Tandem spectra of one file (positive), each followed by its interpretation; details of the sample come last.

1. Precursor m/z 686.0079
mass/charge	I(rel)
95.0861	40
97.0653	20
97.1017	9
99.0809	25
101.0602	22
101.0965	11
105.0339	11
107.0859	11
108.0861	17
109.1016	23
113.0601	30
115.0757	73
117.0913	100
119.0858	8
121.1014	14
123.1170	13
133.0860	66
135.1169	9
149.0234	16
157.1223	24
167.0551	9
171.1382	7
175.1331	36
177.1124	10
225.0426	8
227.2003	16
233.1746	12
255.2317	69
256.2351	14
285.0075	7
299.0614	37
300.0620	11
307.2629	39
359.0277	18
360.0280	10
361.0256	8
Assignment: By mass alone: 135.1169 C10H15+, 123.1170 C9H15+, 121.1014 C9H13+, 119.0858 C9H11+, 117.0913 C6H13O2+, 115.0757 C6H11O2+, 113.0601 C6H9O2+, 109.1016 C8H13+, 107.0859 C8H11+, 101.0965 C6H13O+, 101.0602 C5H9O2+, 99.0809 C6H11O+, 97.1017 C7H13+, 97.0653 C6H9O+, 95.0861 C7H11+. tR 35.5 min.

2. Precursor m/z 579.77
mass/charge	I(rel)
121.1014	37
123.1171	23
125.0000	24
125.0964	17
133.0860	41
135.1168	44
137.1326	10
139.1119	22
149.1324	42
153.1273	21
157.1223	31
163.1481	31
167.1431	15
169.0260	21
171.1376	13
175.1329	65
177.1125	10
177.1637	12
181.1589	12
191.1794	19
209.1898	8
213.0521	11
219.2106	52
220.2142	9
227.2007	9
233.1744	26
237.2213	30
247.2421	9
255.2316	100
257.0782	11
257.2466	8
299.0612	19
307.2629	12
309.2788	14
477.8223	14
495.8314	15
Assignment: By mass alone: 163.1481 C12H19+, 149.1324 C11H17+, 137.1326 C10H17+, 135.1168 C10H15+, 125.0964 C8H13O+, 123.1171 C9H15+, 121.1014 C9H13+. tR 35.4 min.

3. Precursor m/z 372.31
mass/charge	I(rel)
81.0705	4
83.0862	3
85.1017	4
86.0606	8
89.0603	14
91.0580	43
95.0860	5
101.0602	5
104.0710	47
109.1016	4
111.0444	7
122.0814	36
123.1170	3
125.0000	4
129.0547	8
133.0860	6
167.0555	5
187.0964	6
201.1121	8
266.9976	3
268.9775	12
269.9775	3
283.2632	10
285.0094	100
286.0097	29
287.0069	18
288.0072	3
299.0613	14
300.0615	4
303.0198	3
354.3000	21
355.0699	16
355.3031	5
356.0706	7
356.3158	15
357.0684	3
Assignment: By mass alone: 122.0814 C4H12NO3+, 111.0444 C6H7O2+, 104.0710 C4H10NO2+, 101.0602 C5H9O2+, 89.0603 C4H9O2+, 86.0606 C4H8NO+. tR 35.4 min.

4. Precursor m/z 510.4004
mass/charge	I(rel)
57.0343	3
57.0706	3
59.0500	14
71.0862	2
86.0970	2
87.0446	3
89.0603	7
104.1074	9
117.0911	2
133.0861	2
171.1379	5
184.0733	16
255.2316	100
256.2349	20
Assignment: By mass alone: 104.1074 C5H14NO+, 89.0603 C4H9O2+, 59.0500 C3H7O+. tR 35.5 min.

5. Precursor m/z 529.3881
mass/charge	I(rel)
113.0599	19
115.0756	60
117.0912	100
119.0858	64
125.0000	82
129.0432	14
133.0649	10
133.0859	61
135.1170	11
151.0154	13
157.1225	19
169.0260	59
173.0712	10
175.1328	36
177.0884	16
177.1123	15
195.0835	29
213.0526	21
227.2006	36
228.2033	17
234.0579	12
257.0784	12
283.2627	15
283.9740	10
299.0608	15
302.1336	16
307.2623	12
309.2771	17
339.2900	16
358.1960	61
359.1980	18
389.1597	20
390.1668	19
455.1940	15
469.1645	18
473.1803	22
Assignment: By mass alone: 135.1170 C10H15+, 119.0858 C9H11+, 117.0912 C6H13O2+, 115.0756 C6H11O2+. tR 35.5 min.

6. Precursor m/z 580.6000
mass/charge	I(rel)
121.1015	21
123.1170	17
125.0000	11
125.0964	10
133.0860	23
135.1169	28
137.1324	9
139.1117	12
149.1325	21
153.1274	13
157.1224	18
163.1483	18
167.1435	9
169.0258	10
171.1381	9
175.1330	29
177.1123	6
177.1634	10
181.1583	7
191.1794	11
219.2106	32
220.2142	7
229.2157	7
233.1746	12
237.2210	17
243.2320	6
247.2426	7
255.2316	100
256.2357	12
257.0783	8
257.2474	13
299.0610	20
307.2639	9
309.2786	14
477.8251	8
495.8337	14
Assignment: By mass alone: 163.1483 C12H19+, 149.1325 C11H17+, 137.1324 C10H17+, 135.1169 C10H15+, 125.0964 C8H13O+, 123.1170 C9H15+, 121.1015 C9H13+. tR 35.5 min.

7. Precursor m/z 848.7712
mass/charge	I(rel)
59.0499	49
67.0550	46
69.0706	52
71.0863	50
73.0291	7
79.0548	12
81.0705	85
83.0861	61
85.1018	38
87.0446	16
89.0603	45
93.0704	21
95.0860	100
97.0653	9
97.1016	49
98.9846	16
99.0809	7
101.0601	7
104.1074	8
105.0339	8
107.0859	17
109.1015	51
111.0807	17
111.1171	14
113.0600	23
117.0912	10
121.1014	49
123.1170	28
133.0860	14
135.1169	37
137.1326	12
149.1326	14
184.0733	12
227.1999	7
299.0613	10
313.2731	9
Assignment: By mass alone: 149.1326 C11H17+, 137.1326 C10H17+, 135.1169 C10H15+, 123.1170 C9H15+, 121.1014 C9H13+, 113.0600 C6H9O2+, 111.1171 C8H15+, 111.0807 C7H11O+, 109.1015 C8H13+, 107.0859 C8H11+, 104.1074 C5H14NO+, 101.0601 C5H9O2+, 99.0809 C6H11O+, 97.1016 C7H13+, 97.0653 C6H9O+, 95.0860 C7H11+, 93.0704 C7H9+, 89.0603 C4H9O2+, 87.0446 C4H7O2+, 85.1018 C6H13+, 83.0861 C6H11+, 81.0705 C6H9+, 79.0548 C6H7+, 73.0291 C3H5O2+, 71.0863 C5H11+, 69.0706 C5H9+, 67.0550 C5H7+, 59.0499 C3H7O+. tR 35.4 min.

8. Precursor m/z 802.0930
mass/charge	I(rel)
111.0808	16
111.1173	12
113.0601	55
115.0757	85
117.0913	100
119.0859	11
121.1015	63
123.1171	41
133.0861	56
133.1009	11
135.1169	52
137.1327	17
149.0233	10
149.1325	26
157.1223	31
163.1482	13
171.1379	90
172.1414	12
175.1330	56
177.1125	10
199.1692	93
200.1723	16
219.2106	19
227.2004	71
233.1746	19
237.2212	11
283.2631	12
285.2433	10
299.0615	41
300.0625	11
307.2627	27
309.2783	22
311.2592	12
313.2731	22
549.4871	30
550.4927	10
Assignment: By mass alone: 163.1482 C12H19+, 149.1325 C11H17+, 137.1327 C10H17+, 135.1169 C10H15+, 123.1171 C9H15+, 121.1015 C9H13+, 119.0859 C9H11+, 117.0913 C6H13O2+, 115.0757 C6H11O2+, 113.0601 C6H9O2+, 111.1173 C8H15+, 111.0808 C7H11O+. tR 35.5 min.

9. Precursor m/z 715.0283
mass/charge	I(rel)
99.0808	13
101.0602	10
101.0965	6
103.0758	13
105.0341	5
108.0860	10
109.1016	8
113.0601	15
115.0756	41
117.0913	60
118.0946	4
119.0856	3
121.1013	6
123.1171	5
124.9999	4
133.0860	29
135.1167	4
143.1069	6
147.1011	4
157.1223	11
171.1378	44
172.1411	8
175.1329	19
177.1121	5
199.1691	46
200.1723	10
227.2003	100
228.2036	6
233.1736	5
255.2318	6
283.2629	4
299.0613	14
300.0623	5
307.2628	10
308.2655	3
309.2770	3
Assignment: By mass alone: 121.1013 C9H13+, 117.0913 C6H13O2+, 115.0756 C6H11O2+, 113.0601 C6H9O2+, 109.1016 C8H13+, 103.0758 C5H11O2+, 101.0965 C6H13O+, 101.0602 C5H9O2+, 99.0808 C6H11O+. tR 35.5 min.

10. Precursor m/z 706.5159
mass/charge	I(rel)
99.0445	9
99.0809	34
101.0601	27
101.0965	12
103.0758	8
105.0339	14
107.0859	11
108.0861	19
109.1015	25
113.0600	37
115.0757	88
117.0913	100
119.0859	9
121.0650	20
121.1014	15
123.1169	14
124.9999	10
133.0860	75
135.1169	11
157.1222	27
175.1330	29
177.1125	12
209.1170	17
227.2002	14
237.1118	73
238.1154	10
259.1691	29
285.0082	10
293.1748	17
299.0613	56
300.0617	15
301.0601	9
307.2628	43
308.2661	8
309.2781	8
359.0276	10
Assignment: By mass alone: 135.1169 C10H15+, 123.1169 C9H15+, 121.1014 C9H13+, 119.0859 C9H11+, 117.0913 C6H13O2+, 115.0757 C6H11O2+, 113.0600 C6H9O2+, 109.1015 C8H13+, 107.0859 C8H11+, 103.0758 C5H11O2+, 101.0965 C6H13O+, 101.0601 C5H9O2+, 99.0809 C6H11O+, 99.0445 C5H7O2+. tR 35.4 min.

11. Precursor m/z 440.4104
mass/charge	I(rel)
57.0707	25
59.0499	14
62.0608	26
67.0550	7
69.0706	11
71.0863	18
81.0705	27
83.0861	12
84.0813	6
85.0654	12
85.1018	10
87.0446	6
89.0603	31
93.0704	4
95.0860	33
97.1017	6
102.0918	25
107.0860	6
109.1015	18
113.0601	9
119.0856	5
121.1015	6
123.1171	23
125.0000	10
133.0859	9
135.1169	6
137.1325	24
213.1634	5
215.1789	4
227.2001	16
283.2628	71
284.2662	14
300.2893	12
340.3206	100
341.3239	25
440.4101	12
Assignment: By mass alone: 137.1325 C10H17+, 135.1169 C10H15+, 123.1171 C9H15+, 121.1015 C9H13+, 119.0856 C9H11+, 113.0601 C6H9O2+, 109.1015 C8H13+, 107.0860 C8H11+, 102.0918 C5H12NO+, 97.1017 C7H13+, 95.0860 C7H11+, 89.0603 C4H9O2+, 87.0446 C4H7O2+, 85.1018 C6H13+, 85.0654 C5H9O+, 84.0813 C5H10N+, 83.0861 C6H11+, 81.0705 C6H9+, 71.0863 C5H11+, 69.0706 C5H9+, 67.0550 C5H7+, 62.0608 C2H8NO+, 59.0499 C3H7O+, 57.0707 C4H9+. tR 35.5 min.

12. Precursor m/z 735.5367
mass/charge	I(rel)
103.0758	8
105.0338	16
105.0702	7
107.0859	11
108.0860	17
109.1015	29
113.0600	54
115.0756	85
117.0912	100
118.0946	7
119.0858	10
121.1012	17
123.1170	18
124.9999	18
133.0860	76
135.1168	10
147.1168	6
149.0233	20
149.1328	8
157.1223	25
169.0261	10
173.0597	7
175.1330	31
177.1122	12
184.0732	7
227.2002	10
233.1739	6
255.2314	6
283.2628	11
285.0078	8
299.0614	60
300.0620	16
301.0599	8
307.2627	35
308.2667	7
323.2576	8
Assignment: By mass alone: 149.1328 C11H17+, 147.1168 C11H15+, 135.1168 C10H15+, 123.1170 C9H15+, 121.1012 C9H13+, 119.0858 C9H11+, 117.0912 C6H13O2+, 115.0756 C6H11O2+, 113.0600 C6H9O2+, 109.1015 C8H13+, 107.0859 C8H11+, 105.0702 C8H9+, 103.0758 C5H11O2+. tR 35.4 min.

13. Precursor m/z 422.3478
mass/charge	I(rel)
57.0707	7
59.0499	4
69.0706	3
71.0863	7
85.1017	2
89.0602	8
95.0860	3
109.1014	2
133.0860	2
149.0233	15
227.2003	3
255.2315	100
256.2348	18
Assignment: By mass alone: 89.0602 C4H9O2+, 71.0863 C5H11+, 57.0707 C4H9+. tR 35.4 min.

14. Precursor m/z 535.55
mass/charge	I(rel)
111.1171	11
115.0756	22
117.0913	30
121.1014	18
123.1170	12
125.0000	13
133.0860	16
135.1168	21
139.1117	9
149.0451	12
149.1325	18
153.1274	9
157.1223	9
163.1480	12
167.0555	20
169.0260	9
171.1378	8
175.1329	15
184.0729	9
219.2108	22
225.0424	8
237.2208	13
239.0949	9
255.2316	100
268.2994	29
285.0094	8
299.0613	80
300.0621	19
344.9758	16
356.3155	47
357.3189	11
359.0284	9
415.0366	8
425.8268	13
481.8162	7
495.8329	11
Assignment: By mass alone: 149.1325 C11H17+, 149.0451 C5H9O5+, 135.1168 C10H15+, 123.1170 C9H15+, 121.1014 C9H13+, 117.0913 C6H13O2+, 115.0756 C6H11O2+, 111.1171 C8H15+. tR 35.5 min.

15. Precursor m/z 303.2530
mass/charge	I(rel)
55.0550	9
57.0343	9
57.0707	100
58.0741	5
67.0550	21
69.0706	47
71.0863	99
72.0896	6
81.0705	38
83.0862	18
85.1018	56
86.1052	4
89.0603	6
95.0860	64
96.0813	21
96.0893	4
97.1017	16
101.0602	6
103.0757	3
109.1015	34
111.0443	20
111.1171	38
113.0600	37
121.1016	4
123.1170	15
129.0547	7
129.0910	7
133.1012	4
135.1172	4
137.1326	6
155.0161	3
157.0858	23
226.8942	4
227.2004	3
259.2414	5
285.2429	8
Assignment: By mass alone: 111.1171 C8H15+, 101.0602 C5H9O2+, 97.1017 C7H13+, 96.0813 C6H10N+, 95.0860 C7H11+, 89.0603 C4H9O2+, 85.1018 C6H13+, 83.0862 C6H11+, 81.0705 C6H9+, 71.0863 C5H11+, 69.0706 C5H9+, 67.0550 C5H7+, 57.0707 C4H9+, 57.0343 C3H5O+, 55.0550 C4H7+. tR 35.4 min.

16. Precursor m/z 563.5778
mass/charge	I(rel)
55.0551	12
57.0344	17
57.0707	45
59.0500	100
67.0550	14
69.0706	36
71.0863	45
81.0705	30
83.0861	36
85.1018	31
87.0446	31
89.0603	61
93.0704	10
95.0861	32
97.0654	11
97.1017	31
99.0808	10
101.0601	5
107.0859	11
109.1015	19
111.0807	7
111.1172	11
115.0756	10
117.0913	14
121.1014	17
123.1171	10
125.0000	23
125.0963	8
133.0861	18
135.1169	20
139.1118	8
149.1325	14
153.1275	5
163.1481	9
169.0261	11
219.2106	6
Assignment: By mass alone: 149.1325 C11H17+, 135.1169 C10H15+, 123.1171 C9H15+, 121.1014 C9H13+, 117.0913 C6H13O2+, 115.0756 C6H11O2+, 111.1172 C8H15+, 111.0807 C7H11O+, 109.1015 C8H13+, 107.0859 C8H11+, 101.0601 C5H9O2+, 99.0808 C6H11O+, 97.1017 C7H13+, 97.0654 C6H9O+, 95.0861 C7H11+, 93.0704 C7H9+, 89.0603 C4H9O2+, 87.0446 C4H7O2+, 85.1018 C6H13+, 83.0861 C6H11+, 81.0705 C6H9+, 71.0863 C5H11+, 69.0706 C5H9+, 67.0550 C5H7+, 59.0500 C3H7O+, 57.0707 C4H9+, 57.0344 C3H5O+, 55.0551 C4H7+. tR 35.5 min.

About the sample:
Organism or sample type: Theonella swinhoei
Instrument: Q Exactive
Preparation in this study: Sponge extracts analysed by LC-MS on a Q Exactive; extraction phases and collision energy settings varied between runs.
Dataset: Theonella swinhoei (white chemotype)
Repository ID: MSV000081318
